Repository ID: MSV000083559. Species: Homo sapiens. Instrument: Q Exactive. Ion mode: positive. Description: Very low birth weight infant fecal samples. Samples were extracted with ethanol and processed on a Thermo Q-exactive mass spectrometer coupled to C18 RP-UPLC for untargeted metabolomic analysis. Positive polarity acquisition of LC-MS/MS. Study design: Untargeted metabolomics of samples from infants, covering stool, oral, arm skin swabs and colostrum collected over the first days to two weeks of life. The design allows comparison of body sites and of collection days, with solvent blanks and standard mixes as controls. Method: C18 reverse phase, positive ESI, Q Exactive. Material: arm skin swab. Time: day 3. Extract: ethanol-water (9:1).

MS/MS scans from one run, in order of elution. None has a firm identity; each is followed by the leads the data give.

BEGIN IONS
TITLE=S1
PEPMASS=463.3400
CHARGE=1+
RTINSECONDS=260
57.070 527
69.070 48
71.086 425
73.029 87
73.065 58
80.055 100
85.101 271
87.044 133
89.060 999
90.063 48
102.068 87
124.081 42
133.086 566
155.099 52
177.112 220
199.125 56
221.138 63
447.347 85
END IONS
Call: Best ion formula, uncertain: C26H48NaO5+. This ion alone may not settle the call.
Assigned peaks: 57.070 C4H9+ | 69.070 C5H9+ | 71.086 C5H11+ | 73.029 C3H5O2+ | 73.065 C4H9O+ | 85.101 C6H13+ | 87.044 C4H7O2+

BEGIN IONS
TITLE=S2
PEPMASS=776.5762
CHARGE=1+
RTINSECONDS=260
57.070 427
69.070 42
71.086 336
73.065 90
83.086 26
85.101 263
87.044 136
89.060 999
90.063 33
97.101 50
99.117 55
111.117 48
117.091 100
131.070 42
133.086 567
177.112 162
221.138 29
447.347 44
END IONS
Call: Likely formula C38H78O14 ([M+NH4]+, ion C38H82NO14+). Class: Organooxygen compounds.
Candidates for C38H78O14 [M+NH4]+, with the chance of each: CCCCCCCCCCCCOCCOCCOCCOCCOCCOCCOCCOCCOCCOCCOCCOCCOCCO, p=0.30 | something else, p=0.70
Assigned peaks: 57.070 C4H9+ | 69.070 C5H9+ | 71.086 C5H11+ | 73.065 C4H9O+ | 85.101 C6H13+ | 87.044 C4H7O2+ | 89.060 C4H9O2+ | 97.101 C7H13+ | 99.117 C7H15+ | 111.117 C8H15+ | 117.091 C6H13O2+ | 131.070 C6H11O3+ | 133.086 C6H13O3+ | 177.112 C8H17O4+

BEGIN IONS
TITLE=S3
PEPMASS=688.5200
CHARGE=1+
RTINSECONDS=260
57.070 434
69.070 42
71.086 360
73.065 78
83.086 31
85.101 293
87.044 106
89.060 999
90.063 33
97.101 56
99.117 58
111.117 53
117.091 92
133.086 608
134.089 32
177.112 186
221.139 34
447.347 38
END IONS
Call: [M+NH4]+ of C34H70O12; a weak lead is CCCCCCCCCCCCOCCOCCOCCOCCOCCOCCOCCOCCOCCOCCOCCO or something close to it. Class: Organooxygen compounds.
Candidates for C34H70O12 [M+NH4]+, with the chance of each: CCCCCCCCCCCCOCCOCCOCCOCCOCCOCCOCCOCCOCCOCCOCCO, p=0.57 | something else, p=0.43
Assigned peaks: 57.070 C4H9+ | 69.070 C5H9+ | 71.086 C5H11+ | 73.065 C4H9O+ | 85.101 C6H13+ | 87.044 C4H7O2+ | 89.060 C4H9O2+ | 97.101 C7H13+ | 99.117 C7H15+ | 111.117 C8H15+ | 117.091 C6H13O2+ | 133.086 C6H13O3+ | 177.112 C8H17O4+

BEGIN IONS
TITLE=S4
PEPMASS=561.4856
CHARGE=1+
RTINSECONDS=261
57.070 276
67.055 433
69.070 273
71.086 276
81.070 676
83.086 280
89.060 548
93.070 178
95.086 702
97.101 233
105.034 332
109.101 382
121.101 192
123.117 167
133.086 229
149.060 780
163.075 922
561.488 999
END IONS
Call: Best ion formula, uncertain: C36H65O4+.
Assigned peaks: 57.070 C4H9+ | 67.055 C5H7+ | 69.070 C5H9+ | 71.086 C5H11+ | 81.070 C6H9+ | 83.086 C6H11+ | 93.070 C7H9+ | 95.086 C7H11+ | 97.101 C7H13+ | 105.034 C7H5O+ | 109.101 C8H13+ | 121.101 C9H13+ | 123.117 C9H15+ | 149.060 C9H9O2+ | 163.075 C10H11O2+ | 561.488 precursor

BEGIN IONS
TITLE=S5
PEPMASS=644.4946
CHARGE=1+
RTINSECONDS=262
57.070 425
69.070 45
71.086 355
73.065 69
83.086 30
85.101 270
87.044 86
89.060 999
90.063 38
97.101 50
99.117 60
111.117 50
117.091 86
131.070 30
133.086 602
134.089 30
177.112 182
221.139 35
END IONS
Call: [M+NH4]+ of C32H66O11; a weak lead is CCCCCCCCCCCCOCCOCCOCCOCCOCCOCCOCCOCCOCCOCCO or something close to it. Class: Organooxygen compounds.
Candidates for C32H66O11 [M+NH4]+, with the chance of each: CCCCCCCCCCCCOCCOCCOCCOCCOCCOCCOCCOCCOCCOCCO, p=0.54 | something else, p=0.46
Assigned peaks: 57.070 C4H9+ | 69.070 C5H9+ | 71.086 C5H11+ | 73.065 C4H9O+ | 85.101 C6H13+ | 87.044 C4H7O2+ | 89.060 C4H9O2+ | 97.101 C7H13+ | 99.117 C7H15+ | 111.117 C8H15+ | 117.091 C6H13O2+ | 133.086 C6H13O3+ | 177.112 C8H17O4+

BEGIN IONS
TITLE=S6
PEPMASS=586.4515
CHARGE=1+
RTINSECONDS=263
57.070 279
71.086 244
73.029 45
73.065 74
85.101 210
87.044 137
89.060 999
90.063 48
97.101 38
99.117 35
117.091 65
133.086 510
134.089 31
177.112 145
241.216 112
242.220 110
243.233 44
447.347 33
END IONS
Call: [M+NH4]+ of C29H60O10; a weak lead is CCCCCCCCCCCOCCOCCOCCOCCOCCOCCOCCOCCOCCO or something close to it. Class: Organooxygen compounds.
Candidates for C29H60O10 [M+NH4]+, with the chance of each: CCCCCCCCCCCOCCOCCOCCOCCOCCOCCOCCOCCOCCO, p=0.61 | something else, p=0.39
Assigned peaks: 57.070 C4H9+ | 71.086 C5H11+ | 73.029 C3H5O2+ | 73.065 C4H9O+ | 85.101 C6H13+ | 87.044 C4H7O2+ | 89.060 C4H9O2+ | 117.091 C6H13O2+ | 133.086 C6H13O3+ | 177.112 C8H17O4+ | 241.216 C15H29O2+ | 243.233 C15H31O2+

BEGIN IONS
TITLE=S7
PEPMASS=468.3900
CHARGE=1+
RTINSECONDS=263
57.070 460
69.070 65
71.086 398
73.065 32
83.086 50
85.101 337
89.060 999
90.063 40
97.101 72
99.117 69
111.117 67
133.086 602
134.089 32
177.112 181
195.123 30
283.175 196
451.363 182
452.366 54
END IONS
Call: [M+NH4]+ of C24H50O7; a weak lead is Hexaethylene glycol monododecyl ether, CCCCCCCCCCCCOCCOCCOCCOCCOCCOCCO or something close to it. Class: Organooxygen compounds.
Candidates for C24H50O7 [M+NH4]+, with the chance of each: Hexaethylene glycol monododecyl ether, CCCCCCCCCCCCOCCOCCOCCOCCOCCOCCO, p=0.57 | something else, p=0.43
Assigned peaks: 57.070 C4H9+ | 69.070 C5H9+ | 71.086 C5H11+ | 83.086 C6H11+ | 85.101 C6H13+ | 97.101 C7H13+ | 99.117 C7H15+ | 111.117 C8H15+ | 283.175 C12H27O7+ | 451.363 C24H51O7+

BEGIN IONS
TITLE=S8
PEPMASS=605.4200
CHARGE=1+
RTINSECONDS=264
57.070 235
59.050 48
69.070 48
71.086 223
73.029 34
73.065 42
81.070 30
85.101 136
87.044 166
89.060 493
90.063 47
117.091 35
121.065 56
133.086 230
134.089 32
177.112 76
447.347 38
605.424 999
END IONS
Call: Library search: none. No formula scored well. By mass alone: 89.060 C4H9O2+, 87.044 C4H7O2+, 85.101 C6H13+, 81.070 C6H9+, 73.065 C4H9O+, 73.029 C3H5O2+, 71.086 C5H11+, 69.070 C5H9+, 59.050 C3H7O+, 57.070 C4H9+. Possible markers: 89.060 (polyethylene glycol unit).

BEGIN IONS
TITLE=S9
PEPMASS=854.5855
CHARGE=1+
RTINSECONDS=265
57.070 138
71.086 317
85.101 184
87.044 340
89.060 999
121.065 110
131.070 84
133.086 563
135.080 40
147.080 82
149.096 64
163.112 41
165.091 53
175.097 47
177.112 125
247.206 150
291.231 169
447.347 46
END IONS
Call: [M+NH4]+ of C43H80O15; a weak lead is CCCCCCCCCc1ccc(OCCOCCOCCOCCOCCOCCOCCOCCOCCOCCOCCOCCOCCOCCO)cc1 or something close to it. Class: Phenol ethers.
Candidates for C43H80O15 [M+NH4]+, with the chance of each: CCCCCCCCCc1ccc(OCCOCCOCCOCCOCCOCCOCCOCCOCCOCCOCCOCCOCCOCCO)cc1, p=0.33 | CCC(C)CCC(CC)c1ccc(OCCOCCOCCOCCOCCOCCOCCOCCOCCOCCOCCOCCOCCOCCO)cc1, p=0.06 | CCCCCCC(C)(C)c1ccc(OCCOCCOCCOCCOCCOCCOCCOCCOCCOCCOCCOCCOCCOCCO)cc1, p=0.04 | something else, p=0.57
Assigned peaks: 57.070 C4H9+ | 71.086 C5H11+ | 85.101 C6H13+ | 87.044 C4H7O2+ | 89.060 C4H9O2+ | 121.065 C8H9O+ | 131.070 C6H11O3+ | 133.086 C6H13O3+ | 135.080 C9H11O+ | 147.080 C10H11O+ | 149.096 C10H13O+ | 163.112 C11H15O+ | 165.091 C10H13O2+ | 175.097 C8H15O4+ | 177.112 C8H17O4+ | 247.206 C17H27O+ | 291.231 C19H31O2+ | 447.347 C28H47O4+

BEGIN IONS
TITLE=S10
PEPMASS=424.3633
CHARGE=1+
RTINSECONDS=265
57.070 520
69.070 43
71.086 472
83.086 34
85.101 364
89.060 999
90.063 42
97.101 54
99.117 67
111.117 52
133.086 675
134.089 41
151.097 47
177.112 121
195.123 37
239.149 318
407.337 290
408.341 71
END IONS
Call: [M+NH4]+ of C22H46O6; a weak lead is Laureth-5, CCCCCCCCCCCCOCCOCCOCCOCCOCCO or something close to it. Class: Organooxygen compounds.
Candidates for C22H46O6 [M+NH4]+, with the chance of each: Laureth-5, CCCCCCCCCCCCOCCOCCOCCOCCOCCO, p=0.69 | CCCCCC(C)CCCCCOCCOCCOCCOCCOCCO, p=0.07 | CCCCCCCCC(C)CCOCCOCCOCCOCCOCCO, p=0.06 | CCCCCCC(C)CCCCOCCOCCOCCOCCOCCO, p=0.03 | something else, p=0.15
Assigned peaks: 57.070 C4H9+ | 69.070 C5H9+ | 71.086 C5H11+ | 85.101 C6H13+ | 97.101 C7H13+ | 99.117 C7H15+ | 111.117 C8H15+ | 151.097 C6H15O4+ | 239.149 C10H23O6+ | 407.337 C22H47O6+

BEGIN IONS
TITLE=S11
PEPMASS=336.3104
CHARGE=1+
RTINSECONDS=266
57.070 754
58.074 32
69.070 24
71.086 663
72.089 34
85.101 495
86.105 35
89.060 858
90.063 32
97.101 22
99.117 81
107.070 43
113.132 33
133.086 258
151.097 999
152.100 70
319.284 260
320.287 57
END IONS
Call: [M+NH4]+ of C18H38O4; probably Triethylene Glycol Monododecyl Ether, CCCCCCCCCCCCOCCOCCOCCO or a near isomer. Class: Organooxygen compounds.
Candidates for C18H38O4 [M+NH4]+, with the chance of each: Triethylene Glycol Monododecyl Ether, CCCCCCCCCCCCOCCOCCOCCO, p=0.79 | 2-[2-[2-(10-methylundecoxy)ethoxy]ethoxy]ethanol, CC(C)CCCCCCCCCOCCOCCOCCO, p=0.03 | something else, p=0.18
Assigned peaks: 57.070 C4H9+ | 71.086 C5H11+ | 85.101 C6H13+ | 99.117 C7H15+ | 107.070 C4H11O3+ | 151.097 C6H15O4+ | 319.284 C18H39O4+

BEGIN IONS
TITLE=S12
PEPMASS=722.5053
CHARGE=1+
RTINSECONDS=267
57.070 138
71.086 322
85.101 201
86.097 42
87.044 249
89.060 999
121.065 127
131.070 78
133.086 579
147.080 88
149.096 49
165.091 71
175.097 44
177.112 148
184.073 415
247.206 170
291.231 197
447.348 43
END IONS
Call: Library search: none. No formula scored well. By mass alone: 89.060 C4H9O2+, 87.044 C4H7O2+, 85.101 C6H13+, 71.086 C5H11+, 57.070 C4H9+. Possible markers: 89.060 (polyethylene glycol unit).

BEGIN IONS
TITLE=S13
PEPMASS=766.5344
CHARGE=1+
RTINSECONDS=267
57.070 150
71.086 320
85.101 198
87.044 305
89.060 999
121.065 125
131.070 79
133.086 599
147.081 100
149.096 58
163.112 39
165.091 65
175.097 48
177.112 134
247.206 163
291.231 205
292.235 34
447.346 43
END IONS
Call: [M+NH4]+ of C39H72O13; a weak lead is CCCCCCCCCc1ccc(OCCOCCOCCOCCOCCOCCOCCOCCOCCOCCOCCOCCO)cc1 or something close to it.
Candidates for C39H72O13 [M+NH4]+, with the chance of each: CCCCCCCCCc1ccc(OCCOCCOCCOCCOCCOCCOCCOCCOCCOCCOCCOCCO)cc1, p=0.33 | CCCCCCC(C)(C)c1ccc(OCCOCCOCCOCCOCCOCCOCCOCCOCCOCCOCCOCCO)cc1, p=0.04 | something else, p=0.63
Assigned peaks: 57.070 C4H9+ | 71.086 C5H11+ | 85.101 C6H13+ | 87.044 C4H7O2+ | 89.060 C4H9O2+ | 121.065 C8H9O+ | 131.070 C6H11O3+ | 133.086 C6H13O3+ | 147.081 C10H11O+ | 149.096 C10H13O+ | 165.091 C10H13O2+ | 175.097 C8H15O4+ | 177.112 C8H17O4+ | 247.206 C17H27O+ | 291.231 C19H31O2+

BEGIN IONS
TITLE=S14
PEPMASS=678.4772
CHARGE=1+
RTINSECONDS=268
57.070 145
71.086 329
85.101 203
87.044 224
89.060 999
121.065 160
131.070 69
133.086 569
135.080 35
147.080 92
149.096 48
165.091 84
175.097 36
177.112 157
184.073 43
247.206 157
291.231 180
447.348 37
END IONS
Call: [M+NH4]+ of C35H64O11; a weak lead is CCCCCCCCCc1ccc(OCCOCCOCCOCCOCCOCCOCCOCCOCCOCCO)cc1 or something close to it.
Candidates for C35H64O11 [M+NH4]+, with the chance of each: CCCCCCCCCc1ccc(OCCOCCOCCOCCOCCOCCOCCOCCOCCOCCO)cc1, p=0.18 | CCCCCCC(C)(C)c1ccc(OCCOCCOCCOCCOCCOCCOCCOCCOCCOCCO)cc1, p=0.14 | CC(C)CC(C)CC(C)c1ccc(OCCOCCOCCOCCOCCOCCOCCOCCOCCOCCO)cc1, p=0.06 | something else, p=0.62
Assigned peaks: 57.070 C4H9+ | 71.086 C5H11+ | 85.101 C6H13+ | 87.044 C4H7O2+ | 89.060 C4H9O2+ | 121.065 C8H9O+ | 131.070 C6H11O3+ | 133.086 C6H13O3+ | 147.080 C10H11O+ | 149.096 C10H13O+ | 165.091 C10H13O2+ | 177.112 C8H17O4+ | 247.206 C17H27O+ | 291.231 C19H31O2+

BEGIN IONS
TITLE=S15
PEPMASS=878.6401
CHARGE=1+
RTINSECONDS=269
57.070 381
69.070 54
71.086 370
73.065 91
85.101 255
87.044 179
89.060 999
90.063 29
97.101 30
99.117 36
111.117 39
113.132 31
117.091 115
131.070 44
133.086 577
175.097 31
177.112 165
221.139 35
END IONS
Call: [M+NH4]+ of C43H88O16; a weak lead is CCCCCCCCCCCCCOCCOCCOCCOCCOCCOCCOCCOCCOCCOCCOCCOCCOCCOCCOCCO or something close to it. Class: Organooxygen compounds.
Candidates for C43H88O16 [M+NH4]+, with the chance of each: CCCCCCCCCCCCCOCCOCCOCCOCCOCCOCCOCCOCCOCCOCCOCCOCCOCCOCCOCCO, p=0.28 | CC(C)CCCCCCCCCCOCCOCCOCCOCCOCCOCCOCCOCCOCCOCCOCCOCCOCCOCCOCCO, p=0.07 | something else, p=0.65
Assigned peaks: 57.070 C4H9+ | 69.070 C5H9+ | 71.086 C5H11+ | 73.065 C4H9O+ | 85.101 C6H13+ | 87.044 C4H7O2+ | 89.060 C4H9O2+ | 117.091 C6H13O2+ | 131.070 C6H11O3+ | 133.086 C6H13O3+ | 177.112 C8H17O4+

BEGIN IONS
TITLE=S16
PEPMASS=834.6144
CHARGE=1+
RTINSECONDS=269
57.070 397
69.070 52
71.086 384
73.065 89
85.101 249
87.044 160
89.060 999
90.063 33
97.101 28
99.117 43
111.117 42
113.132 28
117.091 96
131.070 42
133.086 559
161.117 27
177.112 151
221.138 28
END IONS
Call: Likely formula C41H84O15 ([M+NH4]+, ion C41H88NO15+). Class: Organooxygen compounds.
Candidates for C41H84O15 [M+NH4]+, with the chance of each: CCCCCCCCCCCCCOCCOCCOCCOCCOCCOCCOCCOCCOCCOCCOCCOCCOCCOCCO, p=0.28 | CC(C)CCCCCCCCCCOCCOCCOCCOCCOCCOCCOCCOCCOCCOCCOCCOCCOCCOCCO, p=0.06 | something else, p=0.66
Assigned peaks: 57.070 C4H9+ | 69.070 C5H9+ | 71.086 C5H11+ | 73.065 C4H9O+ | 85.101 C6H13+ | 87.044 C4H7O2+ | 89.060 C4H9O2+ | 99.117 C7H15+ | 111.117 C8H15+ | 117.091 C6H13O2+ | 131.070 C6H11O3+ | 133.086 C6H13O3+ | 177.112 C8H17O4+

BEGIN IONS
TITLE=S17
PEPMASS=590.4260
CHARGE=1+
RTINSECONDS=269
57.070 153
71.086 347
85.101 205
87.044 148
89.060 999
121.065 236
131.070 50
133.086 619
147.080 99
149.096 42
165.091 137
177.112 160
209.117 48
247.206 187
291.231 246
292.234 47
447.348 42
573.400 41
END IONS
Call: [M+NH4]+ of C31H56O9; a weak lead is CCCCCCCCCc1ccc(OCCOCCOCCOCCOCCOCCOCCOCCO)cc1 or something close to it. Class: Phenol ethers.
Candidates for C31H56O9 [M+NH4]+, with the chance of each: CCCCCCCCCc1ccc(OCCOCCOCCOCCOCCOCCOCCOCCO)cc1, p=0.30 | CCCCCCC(C)(C)c1ccc(OCCOCCOCCOCCOCCOCCOCCOCCO)cc1, p=0.20 | something else, p=0.50
Assigned peaks: 57.070 C4H9+ | 71.086 C5H11+ | 85.101 C6H13+ | 87.044 C4H7O2+ | 121.065 C8H9O+ | 131.070 C6H11O3+ | 147.080 C10H11O+ | 149.096 C10H13O+ | 165.091 C10H13O2+ | 209.117 C12H17O3+ | 247.206 C17H27O+ | 291.231 C19H31O2+ | 447.348 C28H47O4+ | 573.400 C31H57O9+

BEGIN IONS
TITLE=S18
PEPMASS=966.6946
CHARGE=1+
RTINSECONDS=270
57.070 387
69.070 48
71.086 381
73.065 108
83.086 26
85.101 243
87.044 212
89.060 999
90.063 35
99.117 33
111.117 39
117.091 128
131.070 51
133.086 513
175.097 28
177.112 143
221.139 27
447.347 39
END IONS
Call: [M+NH4]+ of C47H96O18; a weak lead is CCCCCCCCCCCCCOCCOCCOCCOCCOCCOCCOCCOCCOCCOCCOCCOCCOCCOCCOCCOCCOCCO or something close to it.
Candidates for C47H96O18 [M+NH4]+, with the chance of each: CCCCCCCCCCCCCOCCOCCOCCOCCOCCOCCOCCOCCOCCOCCOCCOCCOCCOCCOCCOCCOCCO, p=0.28 | CC(C)CCCCCCCCCCOCCOCCOCCOCCOCCOCCOCCOCCOCCOCCOCCOCCOCCOCCOCCOCCOCCO, p=0.15 | something else, p=0.57
Assigned peaks: 57.070 C4H9+ | 69.070 C5H9+ | 71.086 C5H11+ | 73.065 C4H9O+ | 85.101 C6H13+ | 87.044 C4H7O2+ | 89.060 C4H9O2+ | 117.091 C6H13O2+ | 131.070 C6H11O3+ | 133.086 C6H13O3+ | 177.112 C8H17O4+

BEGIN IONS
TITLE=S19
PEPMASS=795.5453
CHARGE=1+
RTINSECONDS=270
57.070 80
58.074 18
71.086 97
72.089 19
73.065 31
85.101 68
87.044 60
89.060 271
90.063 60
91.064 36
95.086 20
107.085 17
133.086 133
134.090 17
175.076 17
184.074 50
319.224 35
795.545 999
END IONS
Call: Likely formula C39H80O14 ([M+Na]+, ion C39H80NaO14+). Class: Organooxygen compounds. This ion alone may not settle the call.
Assigned peaks: 57.070 C4H9+ | 71.086 C5H11+ | 73.065 C4H9O+ | 85.101 C6H13+ | 87.044 C4H7O2+ | 89.060 C4H9O2+ | 95.086 C7H11+ | 107.085 C8H11+ | 133.086 C6H13O3+ | 175.076 C11H11O2+ | 184.074 C9H12O4+• | 795.545 precursor

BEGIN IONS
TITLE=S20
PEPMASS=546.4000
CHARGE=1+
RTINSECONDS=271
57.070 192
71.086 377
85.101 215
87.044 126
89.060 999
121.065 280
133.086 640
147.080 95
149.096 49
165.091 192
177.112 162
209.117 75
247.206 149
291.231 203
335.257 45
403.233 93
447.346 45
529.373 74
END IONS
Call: [M+NH4]+ of C29H52O8; a weak lead is CCCCCCCCCc1ccc(OCCOCCOCCOCCOCCOCCOCCO)cc1 or something close to it. Class: Benzene and substituted derivatives.
Candidates for C29H52O8 [M+NH4]+, with the chance of each: CCCCCCCCCc1ccc(OCCOCCOCCOCCOCCOCCOCCO)cc1, p=0.22 | CCCCCCC(C)(C)c1ccc(OCCOCCOCCOCCOCCOCCOCCO)cc1, p=0.18 | something else, p=0.60
Assigned peaks: 57.070 C4H9+ | 71.086 C5H11+ | 85.101 C6H13+ | 87.044 C4H7O2+ | 121.065 C8H9O+ | 147.080 C10H11O+ | 149.096 C10H13O+ | 165.091 C10H13O2+ | 209.117 C12H17O3+ | 247.206 C17H27O+ | 291.231 C19H31O2+ | 403.233 C20H35O8+ | 447.346 C28H47O4+ | 529.373 C29H53O8+

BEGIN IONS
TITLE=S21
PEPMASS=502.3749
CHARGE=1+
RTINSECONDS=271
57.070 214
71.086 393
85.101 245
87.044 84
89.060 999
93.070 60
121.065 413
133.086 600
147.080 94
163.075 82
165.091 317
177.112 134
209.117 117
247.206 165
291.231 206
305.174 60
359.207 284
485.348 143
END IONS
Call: [M+NH4]+ of C27H48O7; a weak lead is CCCCCCCCCc1ccc(OCCOCCOCCOCCOCCOCCO)cc1 or something close to it. Class: Benzene and substituted derivatives.
Candidates for C27H48O7 [M+NH4]+, with the chance of each: CCCCCCC(C)(C)c1ccc(OCCOCCOCCOCCOCCOCCO)cc1, p=0.21 | CCCCCCCCCc1ccc(OCCOCCOCCOCCOCCOCCO)cc1, p=0.14 | something else, p=0.65
Assigned peaks: 57.070 C4H9+ | 71.086 C5H11+ | 85.101 C6H13+ | 87.044 C4H7O2+ | 93.070 C7H9+ | 121.065 C8H9O+ | 147.080 C10H11O+ | 163.075 C10H11O2+ | 165.091 C10H13O2+ | 209.117 C12H17O3+ | 247.206 C17H27O+ | 359.207 C18H31O7+ | 485.348 C27H49O7+

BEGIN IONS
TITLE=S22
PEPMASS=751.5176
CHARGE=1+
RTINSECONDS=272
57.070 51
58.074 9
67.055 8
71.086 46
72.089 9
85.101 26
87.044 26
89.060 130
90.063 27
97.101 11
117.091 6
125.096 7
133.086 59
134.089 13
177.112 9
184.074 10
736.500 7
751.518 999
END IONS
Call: Best ion formula, uncertain: C37H76NaO13+. This ion alone may not settle the call.
Assigned peaks: 57.070 C4H9+ | 67.055 C5H7+ | 71.086 C5H11+ | 85.101 C6H13+ | 87.044 C4H7O2+ | 89.060 C4H9O2+ | 97.101 C7H13+ | 117.091 C6H13O2+ | 125.096 C8H13O+ | 133.086 C6H13O3+ | 177.112 C8H17O4+ | 751.518 precursor

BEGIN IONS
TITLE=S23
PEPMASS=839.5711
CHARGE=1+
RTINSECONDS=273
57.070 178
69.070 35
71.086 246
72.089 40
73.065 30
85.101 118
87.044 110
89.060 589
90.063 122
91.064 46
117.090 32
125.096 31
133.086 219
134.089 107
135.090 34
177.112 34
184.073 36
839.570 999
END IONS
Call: Likely formula C41H84O15 ([M+Na]+, ion C41H84NaO15+). This ion alone may not settle the call.
Assigned peaks: 57.070 C4H9+ | 69.070 C5H9+ | 71.086 C5H11+ | 73.065 C4H9O+ | 85.101 C6H13+ | 87.044 C4H7O2+ | 89.060 C4H9O2+ | 117.090 C6H13O2+ | 125.096 C8H13O+ | 133.086 C6H13O3+ | 177.112 C8H17O4+ | 839.570 precursor

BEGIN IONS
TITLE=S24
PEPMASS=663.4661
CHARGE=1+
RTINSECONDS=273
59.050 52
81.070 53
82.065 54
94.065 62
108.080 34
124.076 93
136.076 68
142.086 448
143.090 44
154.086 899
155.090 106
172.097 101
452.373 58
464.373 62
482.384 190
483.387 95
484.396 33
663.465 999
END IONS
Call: Ion formula C33H68NaO11+; adduct and structure open. This ion alone may not settle the call. Some main peaks are unassigned, so the spectrum may be mixed.

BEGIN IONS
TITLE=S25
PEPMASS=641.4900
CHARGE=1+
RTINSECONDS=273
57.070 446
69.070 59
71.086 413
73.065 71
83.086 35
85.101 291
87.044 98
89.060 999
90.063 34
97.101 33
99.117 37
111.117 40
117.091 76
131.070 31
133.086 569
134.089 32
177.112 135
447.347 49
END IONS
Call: Best ion formula, uncertain: C32H69N2O10+. This ion alone may not settle the call.
Assigned peaks: 57.070 C4H9+ | 69.070 C5H9+ | 71.086 C5H11+ | 73.065 C4H9O+ | 85.101 C6H13+ | 87.044 C4H7O2+ | 89.060 C4H9O2+ | 111.117 C8H15+ | 117.091 C6H13O2+ | 133.086 C6H13O3+ | 177.112 C8H17O4+
